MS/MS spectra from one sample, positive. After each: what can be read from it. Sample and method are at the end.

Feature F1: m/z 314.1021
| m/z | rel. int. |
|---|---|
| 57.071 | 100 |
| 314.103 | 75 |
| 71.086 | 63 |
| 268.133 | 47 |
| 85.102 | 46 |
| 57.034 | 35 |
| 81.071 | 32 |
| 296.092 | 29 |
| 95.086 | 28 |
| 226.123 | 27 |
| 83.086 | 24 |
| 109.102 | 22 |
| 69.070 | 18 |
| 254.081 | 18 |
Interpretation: Ion formula probably C17H16NO5+. Retention 741 s.
Annotated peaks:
- 57.034: C3H5O+
- 57.071: C4H9+
- 69.070: C5H9+
- 81.071: C6H9+
- 95.086: C7H11+
- 226.123: C15H16NO+ (C2O4 lost)
- 296.092: C17H14NO4+ (H2O lost)
- 314.103: C17H16NO5+ (precursor)

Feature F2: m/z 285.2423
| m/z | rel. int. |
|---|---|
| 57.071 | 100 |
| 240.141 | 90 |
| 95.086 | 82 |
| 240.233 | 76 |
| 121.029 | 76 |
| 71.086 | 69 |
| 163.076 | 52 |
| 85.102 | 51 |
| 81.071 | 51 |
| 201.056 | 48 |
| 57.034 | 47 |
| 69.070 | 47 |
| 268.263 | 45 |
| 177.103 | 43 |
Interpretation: Fragments with one fitting formula: 95.086 C7H11+, 81.071 C6H9+, 71.086 C5H11+, 69.070 C5H9+, 57.034 C3H5O+. Retention 742 s.

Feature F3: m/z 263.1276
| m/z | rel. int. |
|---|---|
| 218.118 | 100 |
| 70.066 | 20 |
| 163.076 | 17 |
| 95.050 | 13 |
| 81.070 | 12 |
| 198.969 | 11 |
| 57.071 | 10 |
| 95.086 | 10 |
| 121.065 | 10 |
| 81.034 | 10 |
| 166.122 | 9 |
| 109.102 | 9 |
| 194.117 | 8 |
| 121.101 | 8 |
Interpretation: Fragments with one fitting formula: 121.065 C8H9O+, 109.102 C8H13+, 95.086 C7H11+, 95.050 C6H7O+, 81.070 C6H9+, 81.034 C5H5O+, 70.066 C4H8N+, 57.071 C4H9+. Commonly read as 70.066 (proline immonium), though other structures fit. Retention 742 s.

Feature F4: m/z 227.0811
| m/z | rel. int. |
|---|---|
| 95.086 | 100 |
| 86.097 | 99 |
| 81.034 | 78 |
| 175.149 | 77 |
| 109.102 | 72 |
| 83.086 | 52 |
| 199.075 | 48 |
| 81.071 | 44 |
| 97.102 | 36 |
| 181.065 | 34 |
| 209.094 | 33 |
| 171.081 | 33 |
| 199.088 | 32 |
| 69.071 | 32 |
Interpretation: Neutral losses: CO to 199.088. Fragments with one fitting formula: 95.086 C7H11+, 86.097 C5H12N+, 81.071 C6H9+, 81.034 C5H5O+, 69.071 C5H9+. Commonly read as 86.097 (leucine or isoleucine immonium), though other structures fit. Retention 742 s.

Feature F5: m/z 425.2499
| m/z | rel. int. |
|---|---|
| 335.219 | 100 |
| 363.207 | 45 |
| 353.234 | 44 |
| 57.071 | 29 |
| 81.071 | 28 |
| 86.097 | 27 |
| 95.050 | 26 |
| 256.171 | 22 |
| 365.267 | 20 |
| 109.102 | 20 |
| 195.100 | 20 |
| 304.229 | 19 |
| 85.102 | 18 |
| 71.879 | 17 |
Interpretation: Fragments with one fitting formula: 109.102 C8H13+, 95.050 C6H7O+, 86.097 C5H12N+, 85.102 C6H13+, 81.071 C6H9+. Commonly read as 86.097 (leucine or isoleucine immonium), though other structures fit. Retention 742 s.

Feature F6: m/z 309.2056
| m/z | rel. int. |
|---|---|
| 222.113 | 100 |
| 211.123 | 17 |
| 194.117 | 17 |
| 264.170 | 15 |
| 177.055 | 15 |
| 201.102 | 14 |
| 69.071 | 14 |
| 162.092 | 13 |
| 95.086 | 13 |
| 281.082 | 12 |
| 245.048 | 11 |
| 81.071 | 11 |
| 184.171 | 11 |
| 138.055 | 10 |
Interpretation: Ion formula probably C18H29O4+. Another ion of the same compound would help confirm this. Retention 743 s.

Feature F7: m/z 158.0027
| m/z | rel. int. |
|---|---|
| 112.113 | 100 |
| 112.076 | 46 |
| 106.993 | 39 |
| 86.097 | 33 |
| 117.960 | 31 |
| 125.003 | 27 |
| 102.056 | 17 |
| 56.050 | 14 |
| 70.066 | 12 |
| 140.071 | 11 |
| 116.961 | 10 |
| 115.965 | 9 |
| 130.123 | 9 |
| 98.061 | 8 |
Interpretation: Not annotated. Retention 743 s.

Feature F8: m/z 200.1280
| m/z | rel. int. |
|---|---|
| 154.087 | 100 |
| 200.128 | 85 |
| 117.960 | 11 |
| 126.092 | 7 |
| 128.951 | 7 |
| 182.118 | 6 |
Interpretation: C10H18NO3+; most likely C10H17NO3 as [M+H]+. No structure assigned. Retention 744 s.
Annotated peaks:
- 126.092: C7H12NO+ (C3H6O2 lost)
- 154.087: C8H12NO2+ (C2H6O lost)
- 182.118: C10H16NO2+ (H2O lost)
- 200.128: C10H18NO3+ (precursor)

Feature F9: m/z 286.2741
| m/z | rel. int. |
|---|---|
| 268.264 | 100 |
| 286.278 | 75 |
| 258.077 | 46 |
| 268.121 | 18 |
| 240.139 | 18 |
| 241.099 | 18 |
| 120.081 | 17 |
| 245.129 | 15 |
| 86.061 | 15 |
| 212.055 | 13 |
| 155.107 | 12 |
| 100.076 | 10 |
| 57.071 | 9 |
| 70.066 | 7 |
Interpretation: Neutral losses: H2O to 268.264. Fragments with one fitting formula: 100.076 C5H10NO+, 86.061 C4H8NO+, 70.066 C4H8N+. Retention 744 s.

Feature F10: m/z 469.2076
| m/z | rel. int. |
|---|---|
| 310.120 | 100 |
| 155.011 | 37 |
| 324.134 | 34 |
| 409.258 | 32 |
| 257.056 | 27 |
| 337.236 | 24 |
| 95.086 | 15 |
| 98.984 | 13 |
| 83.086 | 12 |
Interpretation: [M+H]+ of C24H28N4O6; best candidate, uncertain: lamifiban, N=C(N)c1ccc(C(=O)NC(Cc2ccc(O)cc2)C(=O)N2CCC(OCC(=O)O)CC2)cc1. Retention 744 s.

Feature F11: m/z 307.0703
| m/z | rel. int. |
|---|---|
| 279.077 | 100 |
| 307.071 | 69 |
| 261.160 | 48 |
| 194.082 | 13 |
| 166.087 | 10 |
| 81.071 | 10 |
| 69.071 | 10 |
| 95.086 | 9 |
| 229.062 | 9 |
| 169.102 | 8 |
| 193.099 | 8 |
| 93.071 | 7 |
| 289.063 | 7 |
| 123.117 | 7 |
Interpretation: Neutral losses: CO to 279.077. Fragments with one fitting formula: 95.086 C7H11+, 93.071 C7H9+, 81.071 C6H9+, 69.071 C5H9+. Retention 745 s.

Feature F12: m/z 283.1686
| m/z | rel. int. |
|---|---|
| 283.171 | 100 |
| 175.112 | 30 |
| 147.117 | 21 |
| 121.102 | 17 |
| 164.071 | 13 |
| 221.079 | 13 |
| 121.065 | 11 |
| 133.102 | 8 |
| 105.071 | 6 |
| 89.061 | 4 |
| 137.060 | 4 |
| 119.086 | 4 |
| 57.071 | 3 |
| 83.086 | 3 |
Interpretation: The ion is C19H23O2+. A better scan would help confirm this. Retention 745 s.
Annotated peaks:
- 57.071: C4H9+
- 83.086: C6H11+
- 105.071: C8H9+ (C11H14O2 lost)
- 119.086: C9H11+ (C10H12O2 lost)
- 121.065: C8H9O+ (C11H14O lost)
- 121.102: C9H13+ (C10H10O2 lost)
- 133.102: C10H13+ (C9H10O2 lost)
- 137.060: C8H9O2+ (C11H14 lost)
- 147.117: C11H15+ (C8H8O2 lost)
- 175.112: C12H15O+ (C7H8O lost)
- 283.171: C19H23O2+ (precursor)

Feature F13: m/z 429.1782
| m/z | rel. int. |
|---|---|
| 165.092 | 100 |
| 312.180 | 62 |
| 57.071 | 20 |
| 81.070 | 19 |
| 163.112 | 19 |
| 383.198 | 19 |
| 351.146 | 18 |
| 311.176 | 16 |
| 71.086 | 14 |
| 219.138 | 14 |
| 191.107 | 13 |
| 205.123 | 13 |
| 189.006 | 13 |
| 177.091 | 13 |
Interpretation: Fragments with one fitting formula: 81.070 C6H9+, 71.086 C5H11+, 57.071 C4H9+. Retention 745 s.

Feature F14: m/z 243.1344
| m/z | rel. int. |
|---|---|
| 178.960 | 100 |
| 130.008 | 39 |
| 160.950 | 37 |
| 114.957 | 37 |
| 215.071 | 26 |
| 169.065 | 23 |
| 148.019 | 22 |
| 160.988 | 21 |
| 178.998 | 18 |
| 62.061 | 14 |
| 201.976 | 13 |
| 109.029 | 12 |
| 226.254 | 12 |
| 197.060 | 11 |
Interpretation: Fragments with one fitting formula: 109.029 C6H5O2+. Retention 745 s.

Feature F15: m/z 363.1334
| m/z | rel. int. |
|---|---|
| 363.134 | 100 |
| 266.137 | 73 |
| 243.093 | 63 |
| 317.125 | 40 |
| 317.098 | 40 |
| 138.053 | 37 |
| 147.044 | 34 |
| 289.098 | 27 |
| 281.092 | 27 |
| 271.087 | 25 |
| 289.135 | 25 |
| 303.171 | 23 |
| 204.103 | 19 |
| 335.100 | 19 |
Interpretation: Neutral losses: C2H2O3 to 289.135. Retention 745 s.

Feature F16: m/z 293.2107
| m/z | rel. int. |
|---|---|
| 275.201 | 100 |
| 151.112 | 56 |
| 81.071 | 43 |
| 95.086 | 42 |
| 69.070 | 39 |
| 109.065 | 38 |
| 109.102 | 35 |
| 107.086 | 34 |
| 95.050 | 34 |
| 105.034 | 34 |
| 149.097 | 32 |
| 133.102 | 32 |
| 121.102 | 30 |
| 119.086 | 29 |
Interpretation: Neutral losses: H2O to 275.201. Fragments with one fitting formula: 151.112 C10H15O+, 149.097 C10H13O+, 133.102 C10H13+, 121.102 C9H13+, 119.086 C9H11+, 109.102 C8H13+, 109.065 C7H9O+, 107.086 C8H11+, 95.086 C7H11+, 95.050 C6H7O+, 81.071 C6H9+, 69.070 C5H9+. Retention 745 s.

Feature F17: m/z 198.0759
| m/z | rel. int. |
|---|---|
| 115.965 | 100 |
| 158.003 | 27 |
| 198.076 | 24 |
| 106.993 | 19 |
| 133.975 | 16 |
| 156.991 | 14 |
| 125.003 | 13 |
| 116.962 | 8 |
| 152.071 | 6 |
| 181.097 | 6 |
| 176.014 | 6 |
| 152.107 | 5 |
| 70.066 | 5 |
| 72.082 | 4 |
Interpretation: Ion formula probably C9H12NO4+. Much of the strong signal is not assigned to this ion. Retention 745 s.

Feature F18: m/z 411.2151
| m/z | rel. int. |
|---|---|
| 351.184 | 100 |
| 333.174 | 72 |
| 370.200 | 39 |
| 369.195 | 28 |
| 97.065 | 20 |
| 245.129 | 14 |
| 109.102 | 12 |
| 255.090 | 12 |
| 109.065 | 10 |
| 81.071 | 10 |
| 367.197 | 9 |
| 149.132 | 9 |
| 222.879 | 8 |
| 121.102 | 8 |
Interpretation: Fragments with one fitting formula: 121.102 C9H13+, 109.102 C8H13+, 109.065 C7H9O+, 97.065 C6H9O+, 81.071 C6H9+. Retention 745 s.

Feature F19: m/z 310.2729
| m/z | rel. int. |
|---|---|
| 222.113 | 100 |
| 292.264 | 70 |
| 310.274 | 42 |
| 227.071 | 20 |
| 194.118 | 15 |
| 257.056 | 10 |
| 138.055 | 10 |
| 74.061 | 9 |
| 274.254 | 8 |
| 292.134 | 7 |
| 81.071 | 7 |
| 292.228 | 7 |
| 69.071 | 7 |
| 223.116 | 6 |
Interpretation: Neutral losses: H2O to 292.264. Fragments with one fitting formula: 81.071 C6H9+, 74.061 C3H8NO+, 69.071 C5H9+. Retention 746 s.

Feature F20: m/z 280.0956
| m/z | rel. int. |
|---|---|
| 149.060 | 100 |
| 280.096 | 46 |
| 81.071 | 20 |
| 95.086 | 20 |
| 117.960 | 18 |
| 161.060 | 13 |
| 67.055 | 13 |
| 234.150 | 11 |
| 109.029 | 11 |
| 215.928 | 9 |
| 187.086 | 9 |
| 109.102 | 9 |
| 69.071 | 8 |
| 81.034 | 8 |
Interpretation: Fragments with one fitting formula: 109.102 C8H13+, 109.029 C6H5O2+, 95.086 C7H11+, 81.071 C6H9+, 81.034 C5H5O+, 69.071 C5H9+, 67.055 C5H7+. Retention 746 s.

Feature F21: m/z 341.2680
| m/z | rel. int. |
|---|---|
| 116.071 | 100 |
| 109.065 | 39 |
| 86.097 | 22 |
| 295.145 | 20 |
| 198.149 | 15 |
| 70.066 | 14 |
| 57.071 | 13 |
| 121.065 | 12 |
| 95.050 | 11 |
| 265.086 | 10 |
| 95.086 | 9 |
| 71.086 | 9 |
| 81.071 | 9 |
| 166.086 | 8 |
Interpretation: Fragments with one fitting formula: 121.065 C8H9O+, 116.071 C5H10NO2+, 109.065 C7H9O+, 95.086 C7H11+, 95.050 C6H7O+, 86.097 C5H12N+, 81.071 C6H9+, 71.086 C5H11+, 70.066 C4H8N+. Commonly read as 86.097 (leucine or isoleucine immonium), though other structures fit. Retention 746 s.

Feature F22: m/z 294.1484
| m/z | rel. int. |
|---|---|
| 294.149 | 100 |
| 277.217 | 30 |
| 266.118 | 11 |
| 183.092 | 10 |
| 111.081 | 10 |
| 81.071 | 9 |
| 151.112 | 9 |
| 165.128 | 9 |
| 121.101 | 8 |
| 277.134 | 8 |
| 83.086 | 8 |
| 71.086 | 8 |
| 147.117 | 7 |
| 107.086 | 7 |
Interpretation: Neutral losses: C2H4 to 266.118. Fragments with one fitting formula: 165.128 C11H17O+, 151.112 C10H15O+, 147.117 C11H15+, 121.101 C9H13+, 111.081 C7H11O+, 107.086 C8H11+, 83.086 C6H11+, 81.071 C6H9+, 71.086 C5H11+. Retention 746 s.

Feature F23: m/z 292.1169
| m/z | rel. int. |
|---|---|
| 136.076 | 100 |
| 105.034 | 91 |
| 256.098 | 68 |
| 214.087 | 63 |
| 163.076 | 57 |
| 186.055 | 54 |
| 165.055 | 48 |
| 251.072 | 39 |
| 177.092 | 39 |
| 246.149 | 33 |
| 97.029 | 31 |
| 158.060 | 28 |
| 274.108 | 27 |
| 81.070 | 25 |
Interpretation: Ion formula probably C15H18NO5+. Another ion of the same compound would help confirm this. Retention 747 s.
Annotated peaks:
- 81.070: C6H9+
- 97.029: C5H5O2+ (C10H13NO3 lost)
- 105.034: C7H5O+ (C8H13NO4 lost)
- 136.076: C8H10NO+ (C7H8O4 lost)
- 158.060: C10H8NO+ (C5H10O4 lost)
- 163.076: C10H11O2+ (C5H7NO3 lost)
- 165.055: C9H9O3+ (C6H9NO2 lost)
- 177.092: C11H13O2+ (C4H5NO3 lost)
- 186.055: C11H8NO2+ (C4H10O3 lost)
- 214.087: C13H12NO2+ (C2H6O3 lost)
- 256.098: C15H14NO3+ (2 H2O lost)
- 274.108: C15H16NO4+ (H2O lost)

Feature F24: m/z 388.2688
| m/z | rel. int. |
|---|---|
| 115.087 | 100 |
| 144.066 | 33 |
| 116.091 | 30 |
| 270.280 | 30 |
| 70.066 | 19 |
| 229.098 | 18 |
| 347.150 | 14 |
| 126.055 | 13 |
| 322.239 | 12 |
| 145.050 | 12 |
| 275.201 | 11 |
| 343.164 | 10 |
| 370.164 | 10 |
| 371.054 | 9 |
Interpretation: Fragments with one fitting formula: 144.066 C6H10NO3+, 126.055 C6H8NO2+, 115.087 C5H11N2O+, 70.066 C4H8N+. Commonly read as 70.066 (proline immonium), though other structures fit. Retention 747 s.

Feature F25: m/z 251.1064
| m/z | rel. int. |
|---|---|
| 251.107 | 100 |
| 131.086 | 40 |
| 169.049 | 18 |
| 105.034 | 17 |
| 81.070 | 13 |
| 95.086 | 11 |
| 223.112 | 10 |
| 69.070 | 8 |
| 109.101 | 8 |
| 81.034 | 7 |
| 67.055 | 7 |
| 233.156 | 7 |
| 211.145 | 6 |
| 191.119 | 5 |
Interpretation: Ion formula probably C17H15O2+. Retention 747 s.
Annotated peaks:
- 67.055: C5H7+ (C12H8O2 lost)
- 69.070: C5H9+ (C12H6O2 lost)
- 81.034: C5H5O+ (C12H10O lost)
- 81.070: C6H9+ (C11H6O2 lost)
- 105.034: C7H5O+ (C10H10O lost)
- 131.086: C10H11+ (C7H4O2 lost)
- 223.112: C16H15O+ (CO lost)
- 251.107: C17H15O2+ (precursor)

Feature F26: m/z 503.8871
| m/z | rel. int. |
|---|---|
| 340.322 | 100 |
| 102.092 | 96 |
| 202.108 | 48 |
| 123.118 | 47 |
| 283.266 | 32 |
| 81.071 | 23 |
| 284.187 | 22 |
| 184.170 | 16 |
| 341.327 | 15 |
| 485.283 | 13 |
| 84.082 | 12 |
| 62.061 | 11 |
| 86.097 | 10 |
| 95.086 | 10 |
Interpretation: Fragments with one fitting formula: 123.118 C9H15+, 102.092 C5H12NO+, 95.086 C7H11+, 86.097 C5H12N+, 84.082 C5H10N+, 81.071 C6H9+, 62.061 C2H8NO+. Retention 747 s.

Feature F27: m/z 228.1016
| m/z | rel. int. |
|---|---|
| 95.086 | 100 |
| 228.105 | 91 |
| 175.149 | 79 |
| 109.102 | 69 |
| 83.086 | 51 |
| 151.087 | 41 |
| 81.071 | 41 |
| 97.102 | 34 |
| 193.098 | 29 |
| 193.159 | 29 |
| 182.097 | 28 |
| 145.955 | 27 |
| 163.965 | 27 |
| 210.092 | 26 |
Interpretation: Neutral losses: H2O to 210.092, CH2O2 to 182.097. Fragments with one fitting formula: 151.087 C8H11N2O+, 109.102 C8H13+, 97.102 C7H13+, 95.086 C7H11+, 83.086 C6H11+, 81.071 C6H9+. Retention 747 s.

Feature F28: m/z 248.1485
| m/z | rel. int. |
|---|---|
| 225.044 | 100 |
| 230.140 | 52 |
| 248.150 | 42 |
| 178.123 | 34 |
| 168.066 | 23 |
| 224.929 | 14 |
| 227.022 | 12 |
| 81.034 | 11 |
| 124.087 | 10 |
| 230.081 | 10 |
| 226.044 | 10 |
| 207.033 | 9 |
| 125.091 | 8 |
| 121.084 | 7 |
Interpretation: Likely siloxane background ion. Retention 748 s.

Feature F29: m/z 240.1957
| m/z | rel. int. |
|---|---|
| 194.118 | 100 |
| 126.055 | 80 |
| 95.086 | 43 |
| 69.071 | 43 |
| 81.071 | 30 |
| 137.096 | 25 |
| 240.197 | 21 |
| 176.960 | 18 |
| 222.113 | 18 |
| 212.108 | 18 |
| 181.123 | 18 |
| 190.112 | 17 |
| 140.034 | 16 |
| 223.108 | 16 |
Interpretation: Ion formula probably C14H26NO2+. Retention 748 s.

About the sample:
Source given for the study: cereal vinegar sediment (food)
MS platform: Q Exactive HF-X
Sample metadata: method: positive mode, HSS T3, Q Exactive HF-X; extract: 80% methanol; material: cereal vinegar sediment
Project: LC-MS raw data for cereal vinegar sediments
Tags: cereal vinegar sediment, LC-MS
Accession: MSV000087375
